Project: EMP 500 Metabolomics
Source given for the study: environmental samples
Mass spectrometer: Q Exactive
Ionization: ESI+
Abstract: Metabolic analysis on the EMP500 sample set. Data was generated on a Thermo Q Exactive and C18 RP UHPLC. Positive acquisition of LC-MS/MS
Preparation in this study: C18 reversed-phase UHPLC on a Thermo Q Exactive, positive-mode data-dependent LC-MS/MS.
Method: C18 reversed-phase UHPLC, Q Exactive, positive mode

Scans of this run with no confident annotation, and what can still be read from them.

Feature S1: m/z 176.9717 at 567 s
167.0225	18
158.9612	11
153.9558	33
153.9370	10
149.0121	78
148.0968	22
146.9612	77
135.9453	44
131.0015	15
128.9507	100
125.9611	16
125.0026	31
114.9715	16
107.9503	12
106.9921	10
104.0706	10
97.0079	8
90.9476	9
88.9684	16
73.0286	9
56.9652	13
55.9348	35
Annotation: Reads as inorganic or metal-containing ion. Confidence 0.80.

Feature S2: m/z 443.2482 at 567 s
205.1064	6	C9H17O5+
177.1123	8	C8H17O4+
133.0858	36	C6H13O3+
89.0596	70	C4H9O2+
73.0286	100	C3H5O2+
Annotation: C19H39O11+; most likely C19H38O11 as [M+H]+. No structure assigned. Confidence 0.76.
Possible structures for C19H38O11 [M+H]+ (probability): O=COCCOCCOCCOCCOCCOCCOCCOCCOCCO (in silico), p=0.17; O=C(O)CCOCCOCCOCCOCCOCCOCCOCCOCCO, p=0.05; not listed, p=0.78

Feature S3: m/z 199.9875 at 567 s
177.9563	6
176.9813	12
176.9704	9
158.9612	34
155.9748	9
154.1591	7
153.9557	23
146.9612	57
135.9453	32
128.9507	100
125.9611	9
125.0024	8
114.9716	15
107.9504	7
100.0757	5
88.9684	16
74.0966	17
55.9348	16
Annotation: Reads as inorganic or metal-containing ion. Confidence 0.80.

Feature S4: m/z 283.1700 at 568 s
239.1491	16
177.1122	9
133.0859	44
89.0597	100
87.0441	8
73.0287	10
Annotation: Small ions: 133.0859 C6H13O3+, 89.0597 C4H9O2+, 87.0441 C4H7O2+, 73.0287 C3H5O2+.

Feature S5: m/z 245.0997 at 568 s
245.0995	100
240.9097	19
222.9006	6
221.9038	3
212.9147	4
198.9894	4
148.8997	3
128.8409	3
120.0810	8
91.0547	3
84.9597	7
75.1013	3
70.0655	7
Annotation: Reads as inorganic or metal-containing ion. A better scan would help confirm this. Confidence 0.78.

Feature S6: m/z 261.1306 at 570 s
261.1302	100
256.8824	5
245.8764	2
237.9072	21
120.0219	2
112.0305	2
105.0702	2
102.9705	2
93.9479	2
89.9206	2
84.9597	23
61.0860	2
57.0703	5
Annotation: Reads as inorganic or metal-containing ion. Confidence 0.80.

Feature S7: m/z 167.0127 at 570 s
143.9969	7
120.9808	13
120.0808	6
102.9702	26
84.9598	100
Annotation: Reads as inorganic or metal-containing ion. Confidence 0.80.
